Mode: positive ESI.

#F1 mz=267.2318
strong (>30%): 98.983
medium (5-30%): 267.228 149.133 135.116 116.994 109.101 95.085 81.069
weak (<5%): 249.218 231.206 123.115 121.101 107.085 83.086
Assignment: C17H31O2+; most likely C17H30O2 as [M+H]+. No structure assigned. Much of the strong signal is not assigned to this ion. Elutes at 4.1 min.

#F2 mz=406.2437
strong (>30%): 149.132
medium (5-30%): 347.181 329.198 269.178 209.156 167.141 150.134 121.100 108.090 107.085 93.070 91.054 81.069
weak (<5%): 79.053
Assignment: C19H36NO8+; most likely C19H32O8 as [M+NH4]+. No structure assigned. A better scan would help confirm this. Elutes at 4.1 min.
Peak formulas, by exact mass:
- 79.053 C6H7+
- 91.054 C7H7+
- 93.070 C7H9+
- 107.085 C8H11+
- 121.100 C9H13+
- 149.132 C11H17+

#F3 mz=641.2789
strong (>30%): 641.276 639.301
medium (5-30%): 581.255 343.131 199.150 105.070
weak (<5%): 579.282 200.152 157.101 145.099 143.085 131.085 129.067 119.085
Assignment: Precursor loses C2H4O2 to 581.255. Small ions: 157.101 C12H13+, 143.085 C11H11+, 131.085 C10H11+, 119.085 C9H11+, 105.070 C8H9+. Elutes at 4.2 min.

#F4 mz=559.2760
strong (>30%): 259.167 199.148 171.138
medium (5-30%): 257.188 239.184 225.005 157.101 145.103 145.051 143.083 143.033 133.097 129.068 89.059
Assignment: Small ions: 157.101 C12H13+, 133.097 C5H13N2O2+. Elutes at 4.2 min.

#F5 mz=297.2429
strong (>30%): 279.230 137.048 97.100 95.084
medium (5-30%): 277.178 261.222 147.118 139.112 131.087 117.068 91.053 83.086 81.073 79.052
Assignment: The ion is C18H33O3+. Much of the strong signal is not assigned to this ion. Elutes at 4.2 min.

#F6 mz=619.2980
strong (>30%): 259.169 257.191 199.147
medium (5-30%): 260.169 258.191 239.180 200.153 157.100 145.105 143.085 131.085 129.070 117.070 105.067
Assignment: Small ions: 143.085 C11H11+, 131.085 C10H11+, 117.070 C9H9+. Elutes at 4.2 min.

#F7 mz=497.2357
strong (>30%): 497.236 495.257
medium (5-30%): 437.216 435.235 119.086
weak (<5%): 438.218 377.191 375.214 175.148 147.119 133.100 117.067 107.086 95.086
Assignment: Best ion formula, uncertain: C23H38NaO10+. Elutes at 4.2 min.
Peak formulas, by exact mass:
- 95.086 C7H11+
- 107.086 C8H11+
- 119.086 C9H11+
- 133.100 C10H13+
- 175.148 C13H19+
- 375.214 C22H31O5+
- 377.191 C19H30NaO6+
- 435.235 C22H36NaO7+ (loss of CH2O3)
- 437.216 C23H33O8+ (loss of H5NaO2)
- 497.236 C23H38NaO10+ precursor

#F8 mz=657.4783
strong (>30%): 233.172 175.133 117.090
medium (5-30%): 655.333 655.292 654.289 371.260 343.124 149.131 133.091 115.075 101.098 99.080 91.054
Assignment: [M+H]+ of C33H68O12, probably PPG (11), CC(O)COC(C)COC(C)COC(C)COC(C)COC(C)COC(C)COC(C)COC(C)COC(C)COC(C)CO. A better scan would help confirm this. Elutes at 4.2 min.
Peak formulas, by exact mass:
- 91.054 C7H7+
- 99.080 C6H11O+
- 115.075 C6H11O2+
- 117.090 C6H13O2+
- 149.131 C11H17+
- 175.133 C9H19O3+
Possible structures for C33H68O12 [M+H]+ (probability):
- PPG (11), CC(O)COC(C)COC(C)COC(C)COC(C)COC(C)COC(C)COC(C)COC(C)COC(C)COC(C)CO 0.78
- something else 0.22

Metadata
Source: Homo sapiens
MS platform: maXis
Study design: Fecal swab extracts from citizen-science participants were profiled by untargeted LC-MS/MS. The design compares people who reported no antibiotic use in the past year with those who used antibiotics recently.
Method: RP C18 LC-MS/MS positive, maXis qTOF
Extract: 90% ethanol
Material: feces (swab extract)
Project: AMG 500 antibiotics 09222016
